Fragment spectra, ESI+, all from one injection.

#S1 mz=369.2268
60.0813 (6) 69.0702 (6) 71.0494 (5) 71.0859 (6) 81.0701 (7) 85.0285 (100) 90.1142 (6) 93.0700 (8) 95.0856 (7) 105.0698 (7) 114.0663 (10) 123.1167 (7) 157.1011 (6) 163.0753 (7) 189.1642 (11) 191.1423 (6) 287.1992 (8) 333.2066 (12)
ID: Best ion formula, uncertain: C20H33O6+. It comes off at 305 s.
Peak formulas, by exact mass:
  333.2066: C20H29O4+ (loss of 2 H2O)
  287.1992: C19H27O2+ (loss of CH6O4)
  191.1423: C13H19O+
  189.1642: C14H21+
  163.0753: C10H11O2+
  157.1011: C12H13+
  123.1167: C9H15+
  105.0698: C8H9+
  95.0856: C7H11+
  93.0700: C7H9+
  85.0285: C4H5O2+
  81.0701: C6H9+
  71.0859: C5H11+
  71.0494: C4H7O+
  69.0702: C5H9+

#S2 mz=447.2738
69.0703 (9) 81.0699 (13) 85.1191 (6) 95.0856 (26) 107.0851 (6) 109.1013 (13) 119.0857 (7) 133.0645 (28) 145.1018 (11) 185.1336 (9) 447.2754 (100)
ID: Best ion formula, uncertain: C26H39O6+. It comes off at 307 s.
Peak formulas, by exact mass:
  447.2754: C26H39O6+ (precursor)
  145.1018: C11H13+
  133.0645: C9H9O+
  119.0857: C9H11+
  109.1013: C8H13+
  107.0851: C8H11+
  95.0856: C7H11+
  81.0699: C6H9+
  69.0703: C5H9+
Ranked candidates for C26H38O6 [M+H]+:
  Tyromycin A, CC1=C(CCCCCCCCCCCCCCCCC2=C(C)C(=O)OC2=O)C(=O)OC1=O (12%)
  COC(=O)C1CC2CC3(CCC2(C)C2=CCC4(C)C(CCC45CCC(O)O5)C21)OCCO3 (4%)
  not listed (84%)

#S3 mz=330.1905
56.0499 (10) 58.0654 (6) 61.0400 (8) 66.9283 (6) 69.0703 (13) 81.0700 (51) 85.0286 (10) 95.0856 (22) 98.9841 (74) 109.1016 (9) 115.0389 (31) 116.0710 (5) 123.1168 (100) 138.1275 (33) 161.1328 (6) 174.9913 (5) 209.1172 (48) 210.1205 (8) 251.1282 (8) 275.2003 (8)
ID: Best ion formula, uncertain: C16H28NO6+. It comes off at 312 s.
Peak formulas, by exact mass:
  251.1282: C14H19O4+ (loss of C2H9NO2)
  209.1172: C12H17O3+
  161.1328: C12H17+
  138.1275: C9H16N+
  123.1168: C9H15+
  116.0710: C5H10NO2+
  115.0389: C5H7O3+
  109.1016: C8H13+
  95.0856: C7H11+
  85.0286: C4H5O2+
  81.0700: C6H9+
  69.0703: C5H9+
  58.0654: C3H8N+
  56.0499: C3H6N+

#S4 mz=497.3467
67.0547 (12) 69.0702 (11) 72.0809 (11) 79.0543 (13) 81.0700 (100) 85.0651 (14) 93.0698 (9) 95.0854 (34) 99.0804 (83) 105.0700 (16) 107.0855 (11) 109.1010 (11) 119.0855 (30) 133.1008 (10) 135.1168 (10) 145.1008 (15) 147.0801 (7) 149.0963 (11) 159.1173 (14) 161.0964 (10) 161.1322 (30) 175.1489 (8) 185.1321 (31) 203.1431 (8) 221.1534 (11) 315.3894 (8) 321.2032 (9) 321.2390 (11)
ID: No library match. No confident formula. Low-mass fragments fit 161.1322 C12H17+, 159.1173 C12H15+, 149.0963 C10H13O+, 145.1008 C11H13+, 135.1168 C10H15+, 133.1008 C10H13+, 119.0855 C9H11+, 109.1010 C8H13+, 107.0855 C8H11+, 105.0700 C8H9+, 99.0804 C6H11O+, 95.0854 C7H11+, 93.0698 C7H9+, 85.0651 C5H9O+, 81.0700 C6H9+, 79.0543 C6H7+, 72.0809 C4H10N+, 69.0702 C5H9+, 67.0547 C5H7+. It comes off at 315 s.

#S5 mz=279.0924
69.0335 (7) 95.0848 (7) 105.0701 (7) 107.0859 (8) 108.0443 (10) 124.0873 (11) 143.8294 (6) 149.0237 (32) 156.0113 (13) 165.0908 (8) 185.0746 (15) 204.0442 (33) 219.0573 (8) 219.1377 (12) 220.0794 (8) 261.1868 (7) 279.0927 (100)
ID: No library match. No confident formula. Low-mass fragments fit 108.0443 C6H6NO+, 69.0335 C4H5O+. It comes off at 322 s.

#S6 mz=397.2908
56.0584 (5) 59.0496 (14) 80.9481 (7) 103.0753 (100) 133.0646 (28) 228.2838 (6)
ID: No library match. No confident formula. Low-mass fragments fit 103.0753 C5H11O2+, 59.0496 C3H7O+. It comes off at 336 s.

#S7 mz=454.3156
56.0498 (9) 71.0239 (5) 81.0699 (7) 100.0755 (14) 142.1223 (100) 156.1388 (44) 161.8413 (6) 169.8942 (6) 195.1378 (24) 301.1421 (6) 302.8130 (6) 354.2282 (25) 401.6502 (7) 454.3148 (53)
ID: Ion C25H44NO6+, likely [M+H]+ of C25H43NO6; structure open. It comes off at 350 s.
Peak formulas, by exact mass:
  454.3148: C25H44NO6+ (precursor)
  354.2282: C19H32NO5+
  195.1378: C12H19O2+
  156.1388: C9H18NO+
  142.1223: C8H16NO+
  100.0755: C5H10NO+
  81.0699: C6H9+
  56.0498: C3H6N+

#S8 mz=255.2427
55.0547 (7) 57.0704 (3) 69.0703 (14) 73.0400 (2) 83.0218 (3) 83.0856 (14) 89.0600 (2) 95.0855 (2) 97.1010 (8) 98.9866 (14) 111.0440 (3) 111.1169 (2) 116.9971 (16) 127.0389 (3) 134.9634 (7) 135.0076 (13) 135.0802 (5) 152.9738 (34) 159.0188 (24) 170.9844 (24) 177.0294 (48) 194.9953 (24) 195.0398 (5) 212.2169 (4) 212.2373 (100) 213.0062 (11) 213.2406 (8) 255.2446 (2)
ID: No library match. No confident formula. Precursor loses HNCO to 212.2373. Low-mass fragments fit 97.1010 C7H13+, 83.0856 C6H11+, 69.0703 C5H9+, 55.0547 C4H7+. It comes off at 357 s.

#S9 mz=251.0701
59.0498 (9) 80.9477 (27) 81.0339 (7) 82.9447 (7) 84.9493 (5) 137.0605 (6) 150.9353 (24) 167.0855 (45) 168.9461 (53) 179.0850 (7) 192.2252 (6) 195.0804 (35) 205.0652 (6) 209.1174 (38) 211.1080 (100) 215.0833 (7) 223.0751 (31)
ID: Best ion formula, uncertain: C16H11O3+. Much of the strong signal is not assigned to this ion. It comes off at 371 s.

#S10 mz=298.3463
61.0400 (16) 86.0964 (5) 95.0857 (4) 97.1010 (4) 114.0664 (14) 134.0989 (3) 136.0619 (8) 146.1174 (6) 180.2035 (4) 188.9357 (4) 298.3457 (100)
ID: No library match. No confident formula. Low-mass fragments fit 97.1010 C7H13+, 95.0857 C7H11+, 86.0964 C5H12N+. It comes off at 384 s.

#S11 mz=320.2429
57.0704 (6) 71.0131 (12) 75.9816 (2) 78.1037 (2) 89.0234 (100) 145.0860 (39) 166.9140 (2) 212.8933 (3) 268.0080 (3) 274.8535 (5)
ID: [M+NH4]+ of C16H30O5; best candidate, uncertain: dibutyl 2-butoxybutanedioate, CCCCOC(=O)CC(OCCCC)C(=O)OCCCC. It comes off at 423 s.
Peak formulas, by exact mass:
  145.0860: C7H13O3+
  89.0234: C3H5O3+
  71.0131: C3H3O2+
  57.0704: C4H9+
Ranked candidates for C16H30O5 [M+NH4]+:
  dibutyl 2-butoxybutanedioate, CCCCOC(=O)CC(OCCCC)C(=O)OCCCC (54%)
  bis(2-methylpropyl) 2-(2-methylpropoxy)butanedioate, CC(C)COC(=O)CC(OCC(C)C)C(=O)OCC(C)C (15%)
  bis(2-methylpropyl) 2-butoxybutanedioate, CCCCOC(CC(=O)OCC(C)C)C(=O)OCC(C)C (4%)
  not listed (27%)

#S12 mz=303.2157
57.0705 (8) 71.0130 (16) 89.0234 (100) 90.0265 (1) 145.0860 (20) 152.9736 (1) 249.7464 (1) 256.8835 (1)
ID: [M+H]+ of C16H30O5; best candidate, uncertain: dibutyl 2-butoxybutanedioate, CCCCOC(=O)CC(OCCCC)C(=O)OCCCC. It comes off at 423 s.
Peak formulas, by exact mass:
  145.0860: C7H13O3+
  89.0234: C3H5O3+
  71.0130: C3H3O2+
  57.0705: C4H9+
Ranked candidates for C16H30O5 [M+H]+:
  dibutyl 2-butoxybutanedioate, CCCCOC(=O)CC(OCCCC)C(=O)OCCCC (60%)
  bis(2-methylpropyl) 2-(2-methylpropoxy)butanedioate, CC(C)COC(=O)CC(OCC(C)C)C(=O)OCC(C)C (9%)
  not listed (31%)

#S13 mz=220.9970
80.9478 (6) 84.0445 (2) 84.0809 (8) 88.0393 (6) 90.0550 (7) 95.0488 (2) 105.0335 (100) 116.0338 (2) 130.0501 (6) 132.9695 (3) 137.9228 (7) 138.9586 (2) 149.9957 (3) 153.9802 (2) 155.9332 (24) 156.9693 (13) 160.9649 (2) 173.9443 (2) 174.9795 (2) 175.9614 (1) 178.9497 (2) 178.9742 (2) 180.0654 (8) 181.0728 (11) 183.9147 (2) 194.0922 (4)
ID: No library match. No confident formula. Low-mass fragments fit 88.0393 C3H6NO2+. It comes off at 506 s.

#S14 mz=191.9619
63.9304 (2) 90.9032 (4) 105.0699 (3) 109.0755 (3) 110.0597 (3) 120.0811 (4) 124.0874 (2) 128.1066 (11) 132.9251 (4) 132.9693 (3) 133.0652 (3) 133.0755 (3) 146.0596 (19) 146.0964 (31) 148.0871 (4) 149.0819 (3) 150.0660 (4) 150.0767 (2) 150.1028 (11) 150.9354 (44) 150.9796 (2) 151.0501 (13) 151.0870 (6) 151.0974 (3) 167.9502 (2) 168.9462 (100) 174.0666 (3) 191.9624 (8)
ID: Probably not a sample metabolite as such: iron adduct ion, FeC3H7N3OCl+. It comes off at 536 s.

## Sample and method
Organism or sample type: Homo sapiens
Instrument: Q Exactive
Study design: Urine from children with or without type 1 diabetes and with normal weight or overweight was profiled by untargeted LC-MS/MS. The dataset served as a test set for Ion Identity Molecular Networking. Solvent blanks were included.
Sample: clinical group: no diabetes, overweight; method: C18 RP-UHPLC, positive mode, Q Exactive; material: urine
Dataset: IIN - Seed Urine Data
Keywords: Urine, Diabetes, Human
Repository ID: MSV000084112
